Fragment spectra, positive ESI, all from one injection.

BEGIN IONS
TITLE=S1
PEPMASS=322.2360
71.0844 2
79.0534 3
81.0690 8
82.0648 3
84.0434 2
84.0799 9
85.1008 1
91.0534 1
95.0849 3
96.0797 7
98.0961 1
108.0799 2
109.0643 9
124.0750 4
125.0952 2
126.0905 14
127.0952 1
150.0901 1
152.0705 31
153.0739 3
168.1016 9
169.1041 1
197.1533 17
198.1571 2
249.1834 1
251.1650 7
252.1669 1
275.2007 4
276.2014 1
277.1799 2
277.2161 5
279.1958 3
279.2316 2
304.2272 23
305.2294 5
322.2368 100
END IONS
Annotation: Main product ions: 197.1533 C12H21O2+, 168.1016 C9H14NO2+, 152.0705 C8H10NO2+, 126.0905 C7H12NO+. Likely formula C19H31NO3 ([M+H]+, ion C19H32NO3+). Retention time: 9.3 min.

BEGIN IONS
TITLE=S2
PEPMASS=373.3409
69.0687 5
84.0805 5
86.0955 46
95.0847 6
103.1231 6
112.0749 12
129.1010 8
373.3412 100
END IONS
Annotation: Assigned ions: 129.1010 C6H13N2O+, 112.0749 C6H10NO+, 95.0847 C7H11+, 86.0955 C5H12N+. Likely formula C21H44N2O3 ([M+H]+, ion C21H45N2O3+). Retention time: 10.3 min.

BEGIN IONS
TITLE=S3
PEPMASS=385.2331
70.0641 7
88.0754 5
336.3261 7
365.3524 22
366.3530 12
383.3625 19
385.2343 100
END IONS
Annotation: Low-mass fragments fit 88.0754 C4H10NO+, 70.0641 C4H8N+. Commonly read as 70.0641 (proline immonium), though other structures fit. Retention time: 12.4 min.

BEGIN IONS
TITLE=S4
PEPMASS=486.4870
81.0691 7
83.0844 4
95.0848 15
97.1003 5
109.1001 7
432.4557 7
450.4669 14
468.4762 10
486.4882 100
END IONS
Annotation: Neutral losses: H2O to 468.4762, 2 H2O to 450.4669, 3 H2O to 432.4557. Best ion formula, uncertain: C30H64NO3+. Retention time: 15.9 min.

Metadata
Species: Burkholderia
Acquired on: impact
Time: 48 h
Strain: Burkholderia multivorans ATCC 17616
Extract: ethyl acetate
Medium: LB
Study: Burkholderia trimethoprim LB
